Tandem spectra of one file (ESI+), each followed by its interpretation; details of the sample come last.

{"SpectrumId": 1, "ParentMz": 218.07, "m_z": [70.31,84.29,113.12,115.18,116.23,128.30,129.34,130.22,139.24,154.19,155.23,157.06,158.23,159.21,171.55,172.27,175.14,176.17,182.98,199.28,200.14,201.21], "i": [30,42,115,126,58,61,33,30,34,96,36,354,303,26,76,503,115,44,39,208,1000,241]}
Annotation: Ion formula probably C8H12NO6+. The call may need more than this one scan. It comes off at 7.3 min. Energy setting: 35.

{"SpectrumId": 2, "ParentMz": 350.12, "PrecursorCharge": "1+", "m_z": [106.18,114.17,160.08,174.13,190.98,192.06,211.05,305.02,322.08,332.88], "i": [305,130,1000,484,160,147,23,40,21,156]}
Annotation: Ion formula probably C16H20N3O4S+. The call may need more than this one scan. It comes off at 8.6 min. Energy setting: 35.

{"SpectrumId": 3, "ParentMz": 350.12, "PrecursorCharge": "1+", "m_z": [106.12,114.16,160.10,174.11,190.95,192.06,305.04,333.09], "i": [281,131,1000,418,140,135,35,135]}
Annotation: Ion formula probably C16H20N3O4S+. The call may need more than this one scan. It comes off at 9.1 min. Energy setting: 35.

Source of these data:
Organism listed for the study: Spinacia oleracea
Acquired on: LTQ-FT (Thermo Fisher Scientific)
Run details: tissue: leaf; treatment: no film; organism: Spinacia oleracea; cultivar: Nihon
